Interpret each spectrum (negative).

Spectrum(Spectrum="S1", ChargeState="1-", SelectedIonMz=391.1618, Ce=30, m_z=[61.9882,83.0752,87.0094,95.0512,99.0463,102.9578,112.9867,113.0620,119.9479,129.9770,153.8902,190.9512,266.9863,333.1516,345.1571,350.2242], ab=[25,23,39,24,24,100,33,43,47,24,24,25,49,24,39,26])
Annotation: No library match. No confident formula. Precursor loses CH2O2 to 345.1571. Fragments with one fitting formula: 87.0094 C3H3O3-. It comes off at 31.8 min.

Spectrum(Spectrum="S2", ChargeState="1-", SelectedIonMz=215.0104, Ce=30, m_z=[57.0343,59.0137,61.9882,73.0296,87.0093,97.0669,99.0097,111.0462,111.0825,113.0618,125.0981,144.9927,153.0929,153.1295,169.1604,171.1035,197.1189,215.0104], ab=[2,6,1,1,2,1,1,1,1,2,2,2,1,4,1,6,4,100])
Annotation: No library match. No confident formula. Fragments with one fitting formula: 87.0093 C3H3O3-, 73.0296 C3H5O2-, 59.0137 C2H3O2-, 57.0343 C3H5O-. It comes off at 31.7 min.

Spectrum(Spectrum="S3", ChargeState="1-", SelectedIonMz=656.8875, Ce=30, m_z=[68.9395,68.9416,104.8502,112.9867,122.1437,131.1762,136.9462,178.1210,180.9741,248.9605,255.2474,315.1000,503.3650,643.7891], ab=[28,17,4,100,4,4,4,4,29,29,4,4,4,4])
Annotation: Reads as inorganic or metal-containing ion. It comes off at 31.7 min.

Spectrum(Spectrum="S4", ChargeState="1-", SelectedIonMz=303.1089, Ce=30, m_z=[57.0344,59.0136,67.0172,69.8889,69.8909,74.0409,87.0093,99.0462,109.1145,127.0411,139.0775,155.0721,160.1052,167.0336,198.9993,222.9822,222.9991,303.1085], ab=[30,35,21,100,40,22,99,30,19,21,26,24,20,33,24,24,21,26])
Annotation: Best ion formula, uncertain: C13H19O8-. It comes off at 31.8 min.

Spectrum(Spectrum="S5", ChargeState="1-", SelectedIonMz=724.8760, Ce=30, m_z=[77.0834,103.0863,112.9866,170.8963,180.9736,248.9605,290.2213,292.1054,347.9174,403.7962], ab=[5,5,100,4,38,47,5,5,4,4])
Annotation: Reads as salt cluster ion (C11H7O18F6Na8-). It comes off at 31.8 min.

Spectrum(Spectrum="S6", ChargeState="1-", SelectedIonMz=194.9892, Ce=30, m_z=[130.9935], ab=[100], ann=["C3F5-"])
Annotation: Best ion formula, uncertain: C4HF6O2-. Another ion of the same compound would help confirm this. It comes off at 31.5 min.

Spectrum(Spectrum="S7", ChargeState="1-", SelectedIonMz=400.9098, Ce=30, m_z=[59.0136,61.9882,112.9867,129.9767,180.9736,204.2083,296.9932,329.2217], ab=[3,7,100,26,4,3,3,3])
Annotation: Reads as inorganic or metal-containing ion. It comes off at 31.8 min.

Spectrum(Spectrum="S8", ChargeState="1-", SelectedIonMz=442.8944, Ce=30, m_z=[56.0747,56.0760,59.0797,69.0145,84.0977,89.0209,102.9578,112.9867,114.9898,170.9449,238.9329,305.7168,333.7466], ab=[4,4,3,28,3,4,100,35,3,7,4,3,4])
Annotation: Reads as inorganic or metal-containing ion. It comes off at 31.7 min.

Spectrum(Spectrum="S9", ChargeState="1-", SelectedIonMz=187.0982, Ce=30, m_z=[59.0137,87.0094,97.0668,119.0361,125.0617,125.0981,126.1014,143.0721,143.1086,169.0878,187.0982], ab=[7,3,4,5,4,100,6,16,3,3,91], ann=["C2H3O2-","","","","C7H9O2-","C8H13O-","","C7H11O3-","","","C9H15O4- (precursor)"])
Annotation: Best ion formula, uncertain: C9H15O4-. This spectrum alone may not be enough to confirm it. It comes off at 31.5 min.

Spectrum(Spectrum="S10", ChargeState="1-", SelectedIonMz=289.1295, Ce=30, m_z=[57.0343,59.0136,59.9850,87.0093,87.0458,97.0668,99.0462,101.0255,112.9868,113.0619,155.0134,164.9975,185.0827,204.9898,205.0103,228.9894,248.9791,248.9961], ab=[53,39,16,100,12,42,14,9,17,10,12,12,14,31,12,13,11,36], ann=["C3H5O-","C2H3O2-","","C3H3O3-","C4H7O2-","C6H9O-","C5H7O2-","C4H5O3-","","","","","C9H13O4-","","","","",""])
Annotation: Best ion formula, uncertain: C13H21O7-. It comes off at 31.5 min.

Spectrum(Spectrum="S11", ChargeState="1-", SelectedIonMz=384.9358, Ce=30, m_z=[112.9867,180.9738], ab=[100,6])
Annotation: Reads as salt cluster ion (C6O6F9Na2-). It comes off at 31.7 min.

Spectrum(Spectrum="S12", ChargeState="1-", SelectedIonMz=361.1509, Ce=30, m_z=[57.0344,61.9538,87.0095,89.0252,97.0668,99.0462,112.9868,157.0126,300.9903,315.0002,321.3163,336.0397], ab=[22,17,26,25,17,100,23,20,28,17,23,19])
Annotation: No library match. No confident formula. Fragments with one fitting formula: 89.0252 C3H5O3-, 87.0095 C3H3O3-, 57.0344 C3H5O-. Often a marker: 89.0252 (lactate); isomers are possible. It comes off at 31.8 min.

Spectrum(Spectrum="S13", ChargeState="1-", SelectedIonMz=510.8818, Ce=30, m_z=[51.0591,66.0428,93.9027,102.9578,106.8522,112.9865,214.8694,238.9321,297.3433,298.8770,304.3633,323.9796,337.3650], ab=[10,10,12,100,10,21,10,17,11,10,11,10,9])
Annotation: Reads as inorganic or metal-containing ion. It comes off at 31.7 min.

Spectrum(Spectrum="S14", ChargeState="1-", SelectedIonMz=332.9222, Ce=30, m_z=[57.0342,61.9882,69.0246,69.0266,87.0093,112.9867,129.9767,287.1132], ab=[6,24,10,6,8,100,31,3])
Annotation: Reads as inorganic or metal-containing ion. The spectrum may be mixed. It comes off at 31.8 min.

Spectrum(Spectrum="S15", ChargeState="1-", SelectedIonMz=145.0516, Ce=30, m_z=[57.0343,59.0136,80.9962,83.0507,87.0094,99.0826,101.0618,115.9217,116.9219,127.0411,145.0515], ab=[4,4,4,53,63,3,51,100,7,14,41], ann=["C3H5O-","C2H3O2-","","C5H7O-","C3H3O3-","","C5H9O2-","","","C6H7O3-","C6H9O4- (precursor)"])
Annotation: Best ion formula, uncertain: C6H9O4-. It comes off at 31.6 min.

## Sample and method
Organism: Homo sapiens
Instrument: Thermo Q Exactive Orbitrap
Study design: Untargeted lipidomics of MiaPaCa-2 pancreatic cancer cells compared between control and cystine limitation stress adapted (CLSA) cells. The study asks how chronic cystine limitation reprograms lipid metabolism.
Run details: extract: methanol/MTBE/water lipid extraction (upper MTBE phase); strain: MiaPaCa-2; material: pancreatic cancer cells; chromatography: Reversed phase; Cadenza CD-C18 HPLC column (3.0 μm) 2.0 mm i.d. x 150 mm length (Imtakt, CD025)
Dataset: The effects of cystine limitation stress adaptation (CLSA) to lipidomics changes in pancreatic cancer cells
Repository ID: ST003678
